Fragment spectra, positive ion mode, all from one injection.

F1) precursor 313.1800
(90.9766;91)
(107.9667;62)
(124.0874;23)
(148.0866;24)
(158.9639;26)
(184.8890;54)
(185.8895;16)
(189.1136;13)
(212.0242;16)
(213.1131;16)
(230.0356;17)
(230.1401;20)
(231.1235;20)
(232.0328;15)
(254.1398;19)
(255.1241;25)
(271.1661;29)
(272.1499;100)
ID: By mass alone: 148.0866 C8H10N3+. Formula: undetermined. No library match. tR 7.7 min.

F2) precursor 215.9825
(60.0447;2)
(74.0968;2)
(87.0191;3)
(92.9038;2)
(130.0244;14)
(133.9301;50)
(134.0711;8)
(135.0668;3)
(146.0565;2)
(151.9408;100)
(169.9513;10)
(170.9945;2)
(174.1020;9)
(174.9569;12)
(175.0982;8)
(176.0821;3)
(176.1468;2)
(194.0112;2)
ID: Reads as inorganic or metal-containing ion. Estimated probability 0.80. tR 6.3 min.

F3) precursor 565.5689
(64.9779;5)
(90.9766;27)
(91.9265;8)
(155.0948;4)
(158.9642;16)
(162.9978;5)
(226.9514;30)
(281.2950;33) (C18H37N2+)
(282.2783;100) (C18H36NO+)
(283.2821;17)
(299.3051;19) (C18H39N2O+)
(309.3252;27) (C20H41N2+)
(310.3089;91) (C20H40NO+)
(310.3382;4)
(311.3132;20)
(327.3370;21) (C20H43N2O+)
(328.3384;5)
(565.5636;6) (C36H73N2O2+ precursor)
ID: [M+H]+ of C36H72N2O2; probably N-[2-(hexadecanoylamino)ethyl]octadecanamide, CCCCCCCCCCCCCCCCCC(=O)NCCNC(=O)CCCCCCCCCCCCCCC or a near isomer. Estimated probability 0.71. tR 7.6 min.
Possible structures for C36H72N2O2 [M+H]+ (probability): N-[2-(hexadecanoylamino)ethyl]octadecanamide, CCCCCCCCCCCCCCCCCC(=O)NCCNC(=O)CCCCCCCCCCCCCCC 71%; other 29%

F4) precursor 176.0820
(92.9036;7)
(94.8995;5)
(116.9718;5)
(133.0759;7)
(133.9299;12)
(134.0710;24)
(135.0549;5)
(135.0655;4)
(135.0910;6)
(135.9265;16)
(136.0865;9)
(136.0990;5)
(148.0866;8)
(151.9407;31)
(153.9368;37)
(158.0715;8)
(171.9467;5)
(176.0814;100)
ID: Tentative composition C9H10N3O+. tR 7.1 min.

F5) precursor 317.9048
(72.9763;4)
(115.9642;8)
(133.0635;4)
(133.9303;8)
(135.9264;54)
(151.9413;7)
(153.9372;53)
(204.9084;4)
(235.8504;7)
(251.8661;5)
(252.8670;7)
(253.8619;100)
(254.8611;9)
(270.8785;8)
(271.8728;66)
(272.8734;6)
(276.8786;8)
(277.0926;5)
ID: Reads as inorganic or metal-containing ion. Estimated probability 0.80. tR 7.1 min.

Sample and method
MS platform: Q Exactive
This injection: run type: blank
Dataset: ONR MouseStudy
Keywords: Sleep Disruption
